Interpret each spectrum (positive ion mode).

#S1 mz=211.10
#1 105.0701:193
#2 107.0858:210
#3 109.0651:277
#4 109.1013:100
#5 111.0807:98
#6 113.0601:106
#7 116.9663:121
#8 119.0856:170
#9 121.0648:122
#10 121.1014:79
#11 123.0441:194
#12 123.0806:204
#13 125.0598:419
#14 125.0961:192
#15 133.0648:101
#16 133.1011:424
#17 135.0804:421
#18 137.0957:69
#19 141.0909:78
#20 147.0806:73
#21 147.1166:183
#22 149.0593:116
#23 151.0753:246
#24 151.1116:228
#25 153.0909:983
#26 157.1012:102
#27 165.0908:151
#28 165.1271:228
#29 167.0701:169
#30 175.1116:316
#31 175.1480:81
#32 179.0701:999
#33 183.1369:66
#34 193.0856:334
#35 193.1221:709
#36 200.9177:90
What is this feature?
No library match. Formula: undetermined. Fragments with one fitting formula: 157.1012 C12H13+, 147.1166 C11H15+, 133.1011 C10H13+, 119.0856 C9H11+, 109.1013 C8H13+, 107.0858 C8H11+, 105.0701 C8H9+. tR 124 s.

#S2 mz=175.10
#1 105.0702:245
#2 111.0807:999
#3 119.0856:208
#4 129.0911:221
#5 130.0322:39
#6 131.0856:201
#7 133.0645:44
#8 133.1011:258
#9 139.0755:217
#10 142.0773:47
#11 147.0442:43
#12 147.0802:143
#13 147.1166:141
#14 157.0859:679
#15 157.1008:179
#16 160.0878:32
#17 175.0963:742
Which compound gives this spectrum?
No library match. Formula: undetermined. Fragments with one fitting formula: 133.1011 C10H13+, 131.0856 C10H11+, 119.0856 C9H11+, 105.0702 C8H9+. tR 124 s.

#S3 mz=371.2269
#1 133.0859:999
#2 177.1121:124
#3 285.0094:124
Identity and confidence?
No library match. Formula: undetermined. tR 125 s.

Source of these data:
Organisms in the study include: Homo sapiens, Felis catus
Mass spectrometer: qExactive
Method: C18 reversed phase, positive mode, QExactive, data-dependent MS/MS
Extract: 70% methanol swab extract
Data set: Fermentation Festival Samples GNPS
